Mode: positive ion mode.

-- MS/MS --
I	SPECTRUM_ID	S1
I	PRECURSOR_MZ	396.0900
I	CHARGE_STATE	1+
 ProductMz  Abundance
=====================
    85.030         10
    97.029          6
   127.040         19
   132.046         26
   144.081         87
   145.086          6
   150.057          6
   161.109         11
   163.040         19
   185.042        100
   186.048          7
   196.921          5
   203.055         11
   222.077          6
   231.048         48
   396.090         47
[M+Na]+ of C15H19NO10; probably DIMBOA + O-Hex, COc1ccc2c(c1)OC(OC1OC(CO)C(O)C(O)C1O)C(=O)N2O or a near isomer. This scan alone may not settle the call. (p = 0.80). Retention time: 1.5 min.
Ranked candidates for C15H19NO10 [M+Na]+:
  DIMBOA + O-Hex, COc1ccc2c(c1)OC(OC1OC(CO)C(O)C(O)C1O)C(=O)N2O 80%
  none of these 20%
Peak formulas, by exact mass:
  m/z 396.090 C15H19NNaO10+ precursor
  m/z 231.048 C7H12NaO7+
  m/z 222.077 C11H12NO4+
  m/z 203.055 C8H11O6+
  m/z 185.042 C6H10NaO5+
  m/z 163.040 C9H7O3+
  m/z 144.081 C10H10N+
  m/z 127.040 C6H7O3+
  m/z 97.029 C5H5O2+
  m/z 85.030 C4H5O2+

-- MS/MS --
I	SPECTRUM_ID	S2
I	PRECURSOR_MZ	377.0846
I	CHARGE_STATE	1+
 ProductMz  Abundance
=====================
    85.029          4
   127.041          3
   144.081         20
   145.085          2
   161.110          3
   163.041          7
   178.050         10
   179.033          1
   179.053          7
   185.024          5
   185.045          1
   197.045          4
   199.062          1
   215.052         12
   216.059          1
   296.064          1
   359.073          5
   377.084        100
Ion formula C16H18NaO9+; adduct and structure open. Retention time: 1.5 min.

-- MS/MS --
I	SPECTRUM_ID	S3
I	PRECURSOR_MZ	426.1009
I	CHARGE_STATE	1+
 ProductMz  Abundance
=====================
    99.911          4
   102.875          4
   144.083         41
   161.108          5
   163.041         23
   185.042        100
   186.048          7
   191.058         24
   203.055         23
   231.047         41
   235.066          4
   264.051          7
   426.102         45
C16H21NNaO11+; most likely C16H21NO11 as [M+Na]+. No structure assigned. Likely class: Organooxygen compounds. This scan alone may not settle the call. (p = 0.89). Retention time: 1.5 min.
Ranked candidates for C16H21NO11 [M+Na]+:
  COc1ccc2c(c1OC)OC(OC1OC(CO)C(O)C(O)C1O)C(=O)N2O 42%
  COc1ccc2c(c1)OC(O)(C1(O)C(O)OC(CO)C(O)C1O)C(=O)N2OC 4%
  COc1cc2c(cc1OC)N(O)C(=O)C(OC1OC(CO)C(O)C(O)C1O)O2 (in silico) 3%
  COc1c(CO)ccc2c1OC(OC1OC(CO)C(O)C(O)C1O)C(=O)N2O 3%
  none of these 48%
Peak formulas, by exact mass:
  m/z 426.102 C16H21NNaO11+ precursor
  m/z 264.051 C12H10NO6+
  m/z 231.047 C7H12NaO7+
  m/z 203.055 C8H11O6+
  m/z 191.058 C10H9NO3+•
  m/z 185.042 C6H10NaO5+

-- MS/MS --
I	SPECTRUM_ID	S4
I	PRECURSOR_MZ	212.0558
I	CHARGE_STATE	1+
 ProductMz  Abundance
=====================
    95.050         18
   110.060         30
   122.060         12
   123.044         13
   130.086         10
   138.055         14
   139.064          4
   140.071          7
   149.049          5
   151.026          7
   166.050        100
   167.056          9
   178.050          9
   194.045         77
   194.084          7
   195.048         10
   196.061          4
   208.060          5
Tentatively DIMBOA, COc1ccc2c(c1)OC(O)C(=O)N2O (C9H9NO5, [M+H]+). (p = 0.56). Retention time: 1.5 min.
Ranked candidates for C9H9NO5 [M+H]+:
  DIMBOA, COc1ccc2c(c1)OC(O)C(=O)N2O 56%
  N-hydroxy-N-(2-hydroxy-4-methoxyphenyl)-2-oxoacetamide, COc1ccc(N(O)C(=O)C=O)c(O)c1 4%
  none of these 40%
Peak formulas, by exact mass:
  m/z 194.045 C9H8NO4+ (H2O lost)
  m/z 166.050 C8H8NO3+ (CH2O2 lost)
  m/z 140.071 C7H10NO2+ (C2O3 lost)
  m/z 138.055 C7H8NO2+ (C2H2O3 lost)
  m/z 123.044 C7H7O2+ (C2H3NO3 lost)
  m/z 122.060 C7H8NO+ (C2H2O4 lost)
  m/z 110.060 C6H8NO+
  m/z 95.050 C6H7O+

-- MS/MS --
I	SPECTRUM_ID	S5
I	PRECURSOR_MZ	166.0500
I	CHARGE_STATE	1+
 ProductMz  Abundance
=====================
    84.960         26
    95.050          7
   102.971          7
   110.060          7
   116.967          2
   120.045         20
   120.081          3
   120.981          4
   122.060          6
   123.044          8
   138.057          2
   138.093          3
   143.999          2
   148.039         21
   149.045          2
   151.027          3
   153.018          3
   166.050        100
Ion formula probably C8H8NO3+. May be an in-source fragment. (p = 0.81). Retention time: 1.5 min.
Peak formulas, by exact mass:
  m/z 166.050 C8H8NO3+ precursor
  m/z 151.027 C7H5NO3+•
  m/z 148.039 C8H6NO2+ (H2O lost)
  m/z 123.044 C7H7O2+ (HNCO lost)
  m/z 122.060 C7H8NO+ (CO2 lost)
  m/z 120.045 C7H6NO+ (CH2O2 lost)
  m/z 110.060 C6H8NO+ (C2O2 lost)
  m/z 95.050 C6H7O+ (C2HNO2 lost)

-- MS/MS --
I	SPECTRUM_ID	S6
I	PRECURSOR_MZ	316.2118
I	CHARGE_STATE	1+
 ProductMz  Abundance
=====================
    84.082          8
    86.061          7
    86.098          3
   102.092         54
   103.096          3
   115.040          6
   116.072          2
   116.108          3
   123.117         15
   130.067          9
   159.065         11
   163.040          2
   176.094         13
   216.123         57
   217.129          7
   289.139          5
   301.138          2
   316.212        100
Tentatively COC(=O)CCC(=O)OCCN1C(C)(C)CC(O)CC1(C)C or a related isomer (C16H29NO5, [M+H]+). This scan alone may not settle the call. (p = 0.52). Retention time: 1.5 min.
Ranked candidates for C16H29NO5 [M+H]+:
  COC(=O)CCC(=O)OCCN1C(C)(C)CC(O)CC1(C)C 29%
  C=C(CC(=O)OC)OOCCN1C(C)(C)CC(O)CC1(C)C 6%
  COC(=O)CCC(=O)OCCN1C(C)(C)CCC(O)C1(C)C 4%
  COC(=O)CCC(=O)OC1CC(C)(C)N(CCO)C(C)(C)C1 (in silico) 3%
  none of these 58%
Peak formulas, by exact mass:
  m/z 316.212 C16H30NO5+ precursor
  m/z 216.123 C10H18NO4+
  m/z 163.040 C9H7O3+
  m/z 159.065 C7H11O4+
  m/z 123.117 C9H15+
  m/z 116.108 C6H14NO+
  m/z 116.072 C5H10NO2+
  m/z 102.092 C5H12NO+

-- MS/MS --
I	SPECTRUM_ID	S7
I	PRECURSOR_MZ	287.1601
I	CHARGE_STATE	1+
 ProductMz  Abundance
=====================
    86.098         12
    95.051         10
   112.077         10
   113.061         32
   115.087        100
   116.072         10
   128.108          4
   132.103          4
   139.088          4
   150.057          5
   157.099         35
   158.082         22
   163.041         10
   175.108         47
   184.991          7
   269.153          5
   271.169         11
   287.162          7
Ion formula probably C13H23N2O5+. The call may need more than this one scan. (p = 0.63). Retention time: 1.6 min.
Peak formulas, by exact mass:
  m/z 287.162 C13H23N2O5+ precursor
  m/z 175.108 C7H15N2O3+
  m/z 158.082 C7H12NO3+
  m/z 132.103 C6H14NO2+
  m/z 128.108 C7H14NO+
  m/z 115.087 C5H11N2O+

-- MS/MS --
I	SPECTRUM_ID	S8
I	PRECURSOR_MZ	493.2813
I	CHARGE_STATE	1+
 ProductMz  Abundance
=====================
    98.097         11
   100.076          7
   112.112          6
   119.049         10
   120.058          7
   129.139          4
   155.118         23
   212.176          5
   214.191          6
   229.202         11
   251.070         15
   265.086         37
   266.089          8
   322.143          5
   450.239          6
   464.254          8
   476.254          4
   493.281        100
Tentatively O=C1C2c3cc(ccc3OC2c2ccc(O)cc2)C2CC(O)=NCCCN1CCCCNCCCN2 or a related isomer (C28H36N4O4, [M+H]+). Likely class: 2-arylbenzofuran flavonoids. (p = 0.51). Retention time: 1.6 min.
Ranked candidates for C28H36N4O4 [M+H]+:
  O=C1C2c3cc(ccc3OC2c2ccc(O)cc2)C2CC(O)=NCCCN1CCCCNCCCN2 35%
  O=C1CC2NCCCNCCCCN(CCCN1)C(=O)C=Cc1ccc(O)c(c1)Oc1ccc2cc1 12%
  O=C1CC2NCCCNCCCCN(CCCN1)C(=O)C1c3c(cccc32)OC1c1ccc(O)cc1 11%
  O=C1CC2NCCCCNCCCN(CCCN1)C(=O)C1c3cc2ccc3OC1c1ccc(O)cc1 6%
  none of these 36%
Peak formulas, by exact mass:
  m/z 493.281 C28H37N4O4+ precursor
  m/z 476.254 C28H34N3O4+ (NH3 lost)
  m/z 464.254 C27H34N3O4+ (CH3N lost)
  m/z 450.239 C26H32N3O4+ (C2H5N lost)
  m/z 265.086 C17H13O3+
  m/z 251.070 C16H11O3+
  m/z 229.202 C11H25N4O+
  m/z 214.191 C11H24N3O+
  m/z 212.176 C11H22N3O+
  m/z 155.118 C8H15N2O+
  m/z 129.139 C7H17N2+
  m/z 120.058 C8H8O+•
  m/z 119.049 C8H7O+
  m/z 112.112 C7H14N+
  m/z 100.076 C5H10NO+
  m/z 98.097 C6H12N+

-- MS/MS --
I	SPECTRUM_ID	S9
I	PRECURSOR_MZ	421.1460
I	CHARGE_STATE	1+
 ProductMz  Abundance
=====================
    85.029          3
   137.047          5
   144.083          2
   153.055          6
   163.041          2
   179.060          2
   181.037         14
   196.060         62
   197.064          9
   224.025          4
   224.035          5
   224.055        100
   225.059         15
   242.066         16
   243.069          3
[M+NH4]+ of C16H21NO11; probably COc1ccc2c(c1OC)OC(OC1OC(CO)C(O)C(O)C1O)C(=O)N2O or a near isomer. Likely class: Organooxygen compounds. (p = 0.72). Retention time: 1.6 min.
Ranked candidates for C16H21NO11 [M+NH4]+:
  COc1ccc2c(c1OC)OC(OC1OC(CO)C(O)C(O)C1O)C(=O)N2O 72%
  none of these 28%
Peak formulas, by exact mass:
  m/z 242.066 C10H12NO6+
  m/z 224.055 C10H10NO5+
  m/z 196.060 C9H10NO4+
  m/z 181.037 C8H7NO4+•
  m/z 153.055 C8H9O3+

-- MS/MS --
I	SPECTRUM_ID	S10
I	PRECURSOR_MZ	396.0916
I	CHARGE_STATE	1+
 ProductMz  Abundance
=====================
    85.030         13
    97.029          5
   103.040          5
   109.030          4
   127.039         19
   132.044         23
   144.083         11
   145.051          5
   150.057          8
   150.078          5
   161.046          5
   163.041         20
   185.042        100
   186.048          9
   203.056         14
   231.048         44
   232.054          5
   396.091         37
Ion formula probably C15H19NNaO10+. This scan alone may not settle the call. (p = 0.52). Retention time: 1.6 min.
Ranked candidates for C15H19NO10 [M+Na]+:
  DIMBOA + O-Hex, COc1ccc2c(c1)OC(OC1OC(CO)C(O)C(O)C1O)C(=O)N2O 39%
  none of these 61%
Peak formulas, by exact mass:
  m/z 396.091 C15H19NNaO10+ precursor
  m/z 231.048 C7H12NaO7+
  m/z 203.056 C8H11O6+
  m/z 185.042 C6H10NaO5+
  m/z 132.044 C8H6NO+
  m/z 127.039 C6H7O3+
  m/z 103.040 C4H7O3+
  m/z 97.029 C5H5O2+

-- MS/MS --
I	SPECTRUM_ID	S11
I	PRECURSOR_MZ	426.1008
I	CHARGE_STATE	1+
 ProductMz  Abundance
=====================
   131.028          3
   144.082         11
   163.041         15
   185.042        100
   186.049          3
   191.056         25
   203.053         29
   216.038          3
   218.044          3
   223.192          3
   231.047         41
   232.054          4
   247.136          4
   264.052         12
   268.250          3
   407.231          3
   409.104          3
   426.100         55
C16H21NNaO11+; most likely C16H21NO11 as [M+Na]+. No structure assigned. Likely class: Organooxygen compounds. This scan alone may not settle the call. (p = 0.89). Retention time: 1.6 min.
Ranked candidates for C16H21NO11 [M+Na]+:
  COc1ccc2c(c1OC)OC(OC1OC(CO)C(O)C(O)C1O)C(=O)N2O 42%
  COc1ccc2c(c1)OC(O)(C1(O)C(O)OC(CO)C(O)C1O)C(=O)N2OC 4%
  COc1cc2c(cc1OC)N(O)C(=O)C(OC1OC(CO)C(O)C(O)C1O)O2 (in silico) 3%
  COc1c(CO)ccc2c1OC(OC1OC(CO)C(O)C(O)C1O)C(=O)N2O 3%
  none of these 48%
Peak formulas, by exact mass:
  m/z 426.100 C16H21NNaO11+ precursor
  m/z 264.052 C12H10NO6+
  m/z 231.047 C7H12NaO7+
  m/z 203.053 C6H12NaO6+
  m/z 191.056 C7H11O6+
  m/z 185.042 C6H10NaO5+

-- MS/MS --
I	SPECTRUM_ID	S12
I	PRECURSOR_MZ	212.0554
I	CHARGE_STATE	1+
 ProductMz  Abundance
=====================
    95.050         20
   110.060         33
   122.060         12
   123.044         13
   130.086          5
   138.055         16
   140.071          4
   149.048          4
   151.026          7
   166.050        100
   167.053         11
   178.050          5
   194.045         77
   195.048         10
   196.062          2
Likely DIMBOA, COc1ccc2c(c1)OC(O)C(=O)N2O (C9H9NO5, [M+H]+). Likely class: Benzoxazines. (p = 0.79). Retention time: 1.6 min.
Ranked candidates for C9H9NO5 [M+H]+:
  DIMBOA, COc1ccc2c(c1)OC(O)C(=O)N2O 79%
  none of these 21%
Peak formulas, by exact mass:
  m/z 194.045 C9H8NO4+ (H2O lost)
  m/z 166.050 C8H8NO3+ (CH2O2 lost)
  m/z 140.071 C7H10NO2+ (C2O3 lost)
  m/z 138.055 C7H8NO2+ (C2H2O3 lost)
  m/z 123.044 C7H7O2+ (C2H3NO3 lost)
  m/z 122.060 C7H8NO+ (C2H2O4 lost)
  m/z 110.060 C6H8NO+
  m/z 95.050 C6H7O+

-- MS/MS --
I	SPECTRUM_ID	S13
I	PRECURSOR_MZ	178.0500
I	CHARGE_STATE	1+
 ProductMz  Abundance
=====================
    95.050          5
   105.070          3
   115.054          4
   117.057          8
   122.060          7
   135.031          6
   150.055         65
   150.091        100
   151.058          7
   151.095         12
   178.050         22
C9H8NO3+; most likely C9H7NO3 as [M+H]+. No structure assigned. Retention time: 1.6 min.

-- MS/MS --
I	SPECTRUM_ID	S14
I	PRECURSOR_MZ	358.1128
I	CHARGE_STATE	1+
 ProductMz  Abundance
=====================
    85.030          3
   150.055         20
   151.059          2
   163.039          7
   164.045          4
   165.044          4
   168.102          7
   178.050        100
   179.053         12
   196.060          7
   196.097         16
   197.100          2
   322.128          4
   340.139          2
[M+H]+ of C15H19NO9; probably HMBOA + O-Hex, COc1ccc2c(c1)OC(OC1OC(CO)C(O)C(O)C1O)C(=O)N2 or a near isomer. (p = 0.73). Retention time: 1.6 min.
Ranked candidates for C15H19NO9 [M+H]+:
  HMBOA + O-Hex, COc1ccc2c(c1)OC(OC1OC(CO)C(O)C(O)C1O)C(=O)N2 73%
  COc1ccc2c(c1)OC(C1OC(CO)C(O)C(O)C1O)C(=O)N2O 3%
  none of these 24%
Peak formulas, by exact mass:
  m/z 196.097 C10H14NO3+
  m/z 196.060 C9H10NO4+
  m/z 178.050 C9H8NO3+
  m/z 168.102 C9H14NO2+
  m/z 163.039 C9H7O3+
  m/z 150.055 C8H8NO2+

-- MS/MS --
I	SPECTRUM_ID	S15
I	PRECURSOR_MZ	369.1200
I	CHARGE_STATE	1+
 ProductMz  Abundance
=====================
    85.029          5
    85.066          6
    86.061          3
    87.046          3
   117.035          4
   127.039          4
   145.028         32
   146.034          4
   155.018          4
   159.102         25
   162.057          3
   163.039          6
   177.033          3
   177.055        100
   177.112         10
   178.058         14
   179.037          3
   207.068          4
Tentatively 3-O-Feruloylquinic acid, COc1cc(C=CC(=O)OC2CC(O)(C(=O)O)CC(O)C2O)ccc1O or a related isomer (C17H20O9, [M+H]+). (p = 0.69). Retention time: 1.6 min.
Ranked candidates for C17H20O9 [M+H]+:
  4-Feruloylquinic acid, COc1cc(C=CC(=O)OC2C(O)CC(O)(C(=O)O)CC2O)ccc1O 16%
  3-O-Feruloylquinic acid, COc1cc(C=CC(=O)OC2CC(O)(C(=O)O)CC(O)C2O)ccc1O 12%
  Methyl chlorogenate, COC(=O)C1(O)CC(O)C(O)C(OC(=O)C=Cc2ccc(O)c(O)c2)C1 4%
  none of these 68%
Peak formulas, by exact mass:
  m/z 177.055 C10H9O3+
  m/z 163.039 C9H7O3+
  m/z 159.102 C8H15O3+
  m/z 145.028 C9H5O2+
  m/z 85.029 C4H5O2+

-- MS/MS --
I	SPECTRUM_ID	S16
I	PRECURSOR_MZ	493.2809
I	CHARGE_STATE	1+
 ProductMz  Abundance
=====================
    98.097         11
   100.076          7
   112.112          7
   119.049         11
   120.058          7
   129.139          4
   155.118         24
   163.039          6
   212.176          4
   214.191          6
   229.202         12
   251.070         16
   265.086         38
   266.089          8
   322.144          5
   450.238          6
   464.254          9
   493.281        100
Tentatively O=C1C2c3cc(ccc3OC2c2ccc(O)cc2)C2CC(O)=NCCCN1CCCCNCCCN2 or a related isomer (C28H36N4O4, [M+H]+). Likely class: 2-arylbenzofuran flavonoids. (p = 0.51). Retention time: 1.7 min.
Ranked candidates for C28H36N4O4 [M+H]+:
  O=C1C2c3cc(ccc3OC2c2ccc(O)cc2)C2CC(O)=NCCCN1CCCCNCCCN2 35%
  O=C1CC2NCCCNCCCCN(CCCN1)C(=O)C=Cc1ccc(O)c(c1)Oc1ccc2cc1 12%
  O=C1CC2NCCCNCCCCN(CCCN1)C(=O)C1c3c(cccc32)OC1c1ccc(O)cc1 11%
  O=C1CC2NCCCCNCCCN(CCCN1)C(=O)C1c3cc2ccc3OC1c1ccc(O)cc1 6%
  none of these 36%
Peak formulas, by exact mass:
  m/z 493.281 C28H37N4O4+ precursor
  m/z 464.254 C27H34N3O4+ (CH3N lost)
  m/z 450.238 C26H32N3O4+ (C2H5N lost)
  m/z 322.144 C20H20NO3+
  m/z 265.086 C17H13O3+
  m/z 251.070 C16H11O3+
  m/z 229.202 C11H25N4O+
  m/z 214.191 C11H24N3O+
  m/z 212.176 C11H22N3O+
  m/z 163.039 C9H7O3+
  m/z 155.118 C8H15N2O+
  m/z 129.139 C7H17N2+
  m/z 120.058 C8H8O+•
  m/z 119.049 C8H7O+
  m/z 112.112 C7H14N+
  m/z 100.076 C5H10NO+
  m/z 98.097 C6H12N+

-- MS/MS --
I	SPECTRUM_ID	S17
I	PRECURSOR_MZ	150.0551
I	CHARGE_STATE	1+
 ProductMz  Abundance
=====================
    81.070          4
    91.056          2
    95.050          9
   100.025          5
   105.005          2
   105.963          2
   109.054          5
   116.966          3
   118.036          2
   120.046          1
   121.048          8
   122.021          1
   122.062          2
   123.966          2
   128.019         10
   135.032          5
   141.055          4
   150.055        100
Ion formula C8H8NO2+; adduct and structure open. May be an in-source fragment. Retention time: 1.7 min.

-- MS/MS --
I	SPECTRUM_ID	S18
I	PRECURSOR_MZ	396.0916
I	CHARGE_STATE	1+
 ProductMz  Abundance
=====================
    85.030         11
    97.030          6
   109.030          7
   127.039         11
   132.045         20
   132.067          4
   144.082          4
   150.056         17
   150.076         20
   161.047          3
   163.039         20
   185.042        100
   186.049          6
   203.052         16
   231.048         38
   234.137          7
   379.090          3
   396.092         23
[M+Na]+ of C15H19NO10; probably DIMBOA + O-Hex, COc1ccc2c(c1)OC(OC1OC(CO)C(O)C(O)C1O)C(=O)N2O or a near isomer. This scan alone may not settle the call. (p = 0.70). Retention time: 1.7 min.
Ranked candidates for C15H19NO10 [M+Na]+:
  DIMBOA + O-Hex, COc1ccc2c(c1)OC(OC1OC(CO)C(O)C(O)C1O)C(=O)N2O 70%
  none of these 30%
Peak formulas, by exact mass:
  m/z 396.092 C15H19NNaO10+ precursor
  m/z 231.048 C7H12NaO7+
  m/z 203.052 C6H12NaO6+
  m/z 185.042 C6H10NaO5+
  m/z 163.039 C9H7O3+
  m/z 150.076 C5H12NO4+
  m/z 150.056 C8H8NO2+
  m/z 132.045 C8H6NO+
  m/z 127.039 C6H7O3+

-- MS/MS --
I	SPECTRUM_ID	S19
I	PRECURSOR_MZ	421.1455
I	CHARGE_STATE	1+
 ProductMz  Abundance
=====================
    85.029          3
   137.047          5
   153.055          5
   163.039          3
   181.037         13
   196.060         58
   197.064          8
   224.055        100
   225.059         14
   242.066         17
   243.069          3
[M+NH4]+ of C16H21NO11; probably COc1ccc2c(c1OC)OC(OC1OC(CO)C(O)C(O)C1O)C(=O)N2O or a near isomer. Likely class: Organooxygen compounds. (p = 0.72). Retention time: 1.7 min.
Ranked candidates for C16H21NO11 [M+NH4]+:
  COc1ccc2c(c1OC)OC(OC1OC(CO)C(O)C(O)C1O)C(=O)N2O 72%
  none of these 28%
Peak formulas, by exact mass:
  m/z 242.066 C10H12NO6+
  m/z 224.055 C10H10NO5+
  m/z 196.060 C9H10NO4+
  m/z 181.037 C8H7NO4+•
  m/z 153.055 C8H9O3+

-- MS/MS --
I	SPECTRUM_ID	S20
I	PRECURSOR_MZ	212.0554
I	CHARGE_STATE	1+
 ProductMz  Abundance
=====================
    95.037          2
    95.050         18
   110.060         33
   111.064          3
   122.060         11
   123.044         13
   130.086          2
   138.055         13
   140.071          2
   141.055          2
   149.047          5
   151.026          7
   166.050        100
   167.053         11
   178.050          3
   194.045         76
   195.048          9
Likely DIMBOA, COc1ccc2c(c1)OC(O)C(=O)N2O (C9H9NO5, [M+H]+). (p = 0.79). Retention time: 1.7 min.
Ranked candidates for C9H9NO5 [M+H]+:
  DIMBOA, COc1ccc2c(c1)OC(O)C(=O)N2O 79%
  none of these 21%
Peak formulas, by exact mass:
  m/z 194.045 C9H8NO4+ (H2O lost)
  m/z 166.050 C8H8NO3+ (CH2O2 lost)
  m/z 138.055 C7H8NO2+ (C2H2O3 lost)
  m/z 123.044 C7H7O2+ (C2H3NO3 lost)
  m/z 122.060 C7H8NO+ (C2H2O4 lost)
  m/z 110.060 C6H8NO+
  m/z 95.050 C6H7O+

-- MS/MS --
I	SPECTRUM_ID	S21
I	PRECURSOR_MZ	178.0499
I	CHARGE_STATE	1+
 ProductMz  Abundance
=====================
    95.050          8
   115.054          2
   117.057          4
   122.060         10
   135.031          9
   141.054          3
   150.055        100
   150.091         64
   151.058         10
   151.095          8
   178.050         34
C9H8NO3+; most likely C9H7NO3 as [M+H]+. No structure assigned. (p = 0.84). Retention time: 1.7 min.
Peak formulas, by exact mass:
  m/z 178.050 C9H8NO3+ precursor
  m/z 150.055 C8H8NO2+ (CO lost)
  m/z 122.060 C7H8NO+ (C2O2 lost)
  m/z 95.050 C6H7O+ (C3HNO2 lost)

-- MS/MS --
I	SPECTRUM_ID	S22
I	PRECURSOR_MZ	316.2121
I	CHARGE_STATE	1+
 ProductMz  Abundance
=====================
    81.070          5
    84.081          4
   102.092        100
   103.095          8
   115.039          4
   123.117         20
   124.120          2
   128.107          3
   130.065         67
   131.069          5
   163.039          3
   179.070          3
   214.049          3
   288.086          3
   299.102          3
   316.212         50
C16H30NO5+; most likely C16H29NO5 as [M+H]+. No structure assigned. (p = 0.86). Retention time: 1.7 min.
Ranked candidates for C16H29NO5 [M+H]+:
  COC(=O)CCC(=O)OCCN1C(C)(C)CC(O)CC1(C)C 11%
  CC1(C)CC(OC(=O)CCCC(=O)O)CC(C)(C)N1CCO (in silico) 3%
  COC(=O)CCC(=O)OC1CC(C)(C)N(CCO)C(C)(C)C1 (in silico) 3%
  none of these 83%
Peak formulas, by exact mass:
  m/z 316.212 C16H30NO5+ precursor
  m/z 130.065 C9H8N+
  m/z 123.117 C9H15+
  m/z 115.039 C5H7O3+
  m/z 102.092 C5H12NO+
  m/z 81.070 C6H9+

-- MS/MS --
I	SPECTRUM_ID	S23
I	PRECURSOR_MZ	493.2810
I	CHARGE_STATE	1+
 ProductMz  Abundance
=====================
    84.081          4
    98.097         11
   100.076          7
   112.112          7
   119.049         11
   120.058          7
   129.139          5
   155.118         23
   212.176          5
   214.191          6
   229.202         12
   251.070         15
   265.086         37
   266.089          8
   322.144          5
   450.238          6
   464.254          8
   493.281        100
Tentatively O=C1C2c3cc(ccc3OC2c2ccc(O)cc2)C2CC(O)=NCCCN1CCCCNCCCN2 or a related isomer (C28H36N4O4, [M+H]+). Likely class: 2-arylbenzofuran flavonoids. (p = 0.52). Retention time: 1.8 min.
Ranked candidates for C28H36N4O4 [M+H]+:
  O=C1C2c3cc(ccc3OC2c2ccc(O)cc2)C2CC(O)=NCCCN1CCCCNCCCN2 35%
  O=C1CC2NCCCNCCCCN(CCCN1)C(=O)C=Cc1ccc(O)c(c1)Oc1ccc2cc1 12%
  O=C1CC2NCCCNCCCCN(CCCN1)C(=O)C1c3c(cccc32)OC1c1ccc(O)cc1 11%
  O=C1CC2NCCCCNCCCN(CCCN1)C(=O)C1c3cc2ccc3OC1c1ccc(O)cc1 6%
  none of these 36%
Peak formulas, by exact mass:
  m/z 493.281 C28H37N4O4+ precursor
  m/z 464.254 C27H34N3O4+ (CH3N lost)
  m/z 450.238 C26H32N3O4+ (C2H5N lost)
  m/z 322.144 C20H20NO3+
  m/z 265.086 C17H13O3+
  m/z 251.070 C16H11O3+
  m/z 229.202 C11H25N4O+
  m/z 214.191 C11H24N3O+
  m/z 212.176 C11H22N3O+
  m/z 155.118 C8H15N2O+
  m/z 129.139 C7H17N2+
  m/z 120.058 C8H8O+•
  m/z 119.049 C8H7O+
  m/z 112.112 C7H14N+
  m/z 100.076 C5H10NO+
  m/z 98.097 C6H12N+
  m/z 84.081 C5H10N+

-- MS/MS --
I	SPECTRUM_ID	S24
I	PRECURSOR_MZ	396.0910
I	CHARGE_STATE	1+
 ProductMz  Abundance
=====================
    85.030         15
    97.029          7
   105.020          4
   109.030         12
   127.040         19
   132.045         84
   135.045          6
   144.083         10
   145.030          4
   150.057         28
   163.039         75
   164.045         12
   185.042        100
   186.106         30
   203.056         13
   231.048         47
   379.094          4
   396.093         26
[M+Na]+ of C15H19NO10; probably DIMBOA + O-Hex, COc1ccc2c(c1)OC(OC1OC(CO)C(O)C(O)C1O)C(=O)N2O or a near isomer. This scan alone may not settle the call. (p = 0.76). Retention time: 1.8 min.
Ranked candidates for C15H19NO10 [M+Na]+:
  DIMBOA + O-Hex, COc1ccc2c(c1)OC(OC1OC(CO)C(O)C(O)C1O)C(=O)N2O 76%
  none of these 24%
Peak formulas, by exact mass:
  m/z 396.093 C15H19NNaO10+ precursor
  m/z 231.048 C7H12NaO7+
  m/z 203.056 C8H11O6+
  m/z 185.042 C6H10NaO5+
  m/z 163.039 C9H7O3+
  m/z 135.045 C8H7O2+
  m/z 132.045 C8H6NO+
  m/z 127.040 C6H7O3+
  m/z 97.029 C5H5O2+

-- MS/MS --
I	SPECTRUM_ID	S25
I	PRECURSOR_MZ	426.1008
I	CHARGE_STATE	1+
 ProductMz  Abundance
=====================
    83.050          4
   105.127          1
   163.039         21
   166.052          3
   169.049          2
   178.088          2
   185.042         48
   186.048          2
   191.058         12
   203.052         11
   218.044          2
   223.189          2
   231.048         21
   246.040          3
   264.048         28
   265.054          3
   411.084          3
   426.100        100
C16H21NNaO11+; most likely C16H21NO11 as [M+Na]+. No structure assigned. Likely class: Organooxygen compounds. (p = 0.88). Retention time: 1.8 min.
Ranked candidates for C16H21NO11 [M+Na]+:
  COc1ccc2c(c1OC)OC(OC1OC(CO)C(O)C(O)C1O)C(=O)N2O 46%
  COc1ccc2c(c1)OC(O)(C1(O)C(O)OC(CO)C(O)C1O)C(=O)N2OC 5%
  COc1cc2c(cc1OC)N(O)C(=O)C(OC1OC(CO)C(O)C(O)C1O)O2 (in silico) 4%
  COc1c(CO)ccc2c1OC(OC1OC(CO)C(O)C(O)C1O)C(=O)N2O 4%
  none of these 41%
Peak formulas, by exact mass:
  m/z 426.100 C16H21NNaO11+ precursor
  m/z 265.054 C7H14NaO9+
  m/z 264.048 C10H11NNaO6+
  m/z 231.048 C7H12NaO7+
  m/z 218.044 C11H8NO4+
  m/z 203.052 C6H12NaO6+
  m/z 191.058 C10H9NO3+•
  m/z 185.042 C6H10NaO5+
  m/z 169.049 C8H9O4+
  m/z 163.039 C9H7O3+
  m/z 83.050 C5H7O+

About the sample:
Species: Zea mays
Acquired on: Q-Exactive
This injection: health: infected; method: Q-Exactive LC-MS/MS
Data set: 3D-Maize I
Repository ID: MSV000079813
